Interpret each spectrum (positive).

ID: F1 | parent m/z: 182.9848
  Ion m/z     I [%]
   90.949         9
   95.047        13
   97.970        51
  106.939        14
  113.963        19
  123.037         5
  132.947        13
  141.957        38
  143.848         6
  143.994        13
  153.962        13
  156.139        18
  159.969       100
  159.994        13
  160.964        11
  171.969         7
Likely inorganic or metal-containing ion. This scan alone may not settle the call. Retention 70 s.

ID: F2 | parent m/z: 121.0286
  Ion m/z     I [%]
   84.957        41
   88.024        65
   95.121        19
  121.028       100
Best ion formula, uncertain: C7H5O2+. This ion alone may not settle the call. Some main peaks are unassigned, so the spectrum may be mixed. Retention 70 s.

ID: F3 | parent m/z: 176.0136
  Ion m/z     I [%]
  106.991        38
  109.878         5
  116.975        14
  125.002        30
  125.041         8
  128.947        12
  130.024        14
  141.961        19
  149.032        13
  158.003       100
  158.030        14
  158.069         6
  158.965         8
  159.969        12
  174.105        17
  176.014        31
Neutral losses: H2O to 158.003. Tentative formulas, best first: C4H6N3O3S+ (score 0.09, explains 47%). Retention 75 s.

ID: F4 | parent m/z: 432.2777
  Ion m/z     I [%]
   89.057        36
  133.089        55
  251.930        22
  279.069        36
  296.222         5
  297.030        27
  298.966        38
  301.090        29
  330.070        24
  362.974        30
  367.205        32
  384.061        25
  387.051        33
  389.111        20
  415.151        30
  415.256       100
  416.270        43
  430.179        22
Best ion formula, uncertain: C18H42NO10+. The call may need more than this one scan. Some main peaks are unassigned, so the spectrum may be mixed. Retention 76 s.

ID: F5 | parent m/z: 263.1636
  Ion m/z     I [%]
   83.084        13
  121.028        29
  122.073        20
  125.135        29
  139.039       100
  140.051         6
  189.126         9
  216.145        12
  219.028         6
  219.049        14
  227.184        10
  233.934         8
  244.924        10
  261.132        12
Likely formula C16H22O3 ([M+H]+, ion C16H23O3+). Retention 78 s.
Ranked candidates for C16H22O3 [M+H]+: Homosalate, CC1CC(OC(=O)c2ccccc2O)CC(C)(C)C1 (0.39); other (0.61)
Fragment ions: 83.084: C6H11+ (C10H12O3 lost); 121.028: C7H5O2+ (C9H18O lost); 139.039: C7H7O3+ (C9H16 lost); 189.126: C13H17O+ (C3H6O2 lost)

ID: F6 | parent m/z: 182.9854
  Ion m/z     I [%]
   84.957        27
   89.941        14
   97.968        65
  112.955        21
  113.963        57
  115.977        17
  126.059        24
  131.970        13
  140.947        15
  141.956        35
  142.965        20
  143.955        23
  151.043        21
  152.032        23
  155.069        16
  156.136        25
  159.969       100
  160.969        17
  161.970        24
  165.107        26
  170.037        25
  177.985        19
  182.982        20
Likely inorganic or metal-containing ion. This scan alone may not settle the call. Retention 78 s.

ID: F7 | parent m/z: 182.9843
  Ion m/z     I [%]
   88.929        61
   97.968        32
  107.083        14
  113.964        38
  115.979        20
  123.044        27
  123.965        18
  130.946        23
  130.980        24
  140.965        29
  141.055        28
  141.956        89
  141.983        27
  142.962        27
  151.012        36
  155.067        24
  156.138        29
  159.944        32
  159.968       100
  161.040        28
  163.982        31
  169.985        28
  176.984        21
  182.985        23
Likely inorganic or metal-containing ion. This scan alone may not settle the call. Retention 79 s.

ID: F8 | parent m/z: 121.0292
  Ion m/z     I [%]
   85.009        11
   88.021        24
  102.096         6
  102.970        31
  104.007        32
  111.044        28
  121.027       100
Best ion formula, uncertain: C7H5O2+. May be an in-source fragment. Retention 80 s.

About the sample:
Species named by the depositors: Homo sapiens
Mass spectrometer: maXis
This injection: material: personal beauty product; method: UPLC-Q-TOF maXis positive mode
Dataset: Personal Beauty products used during T0 and T7-T9
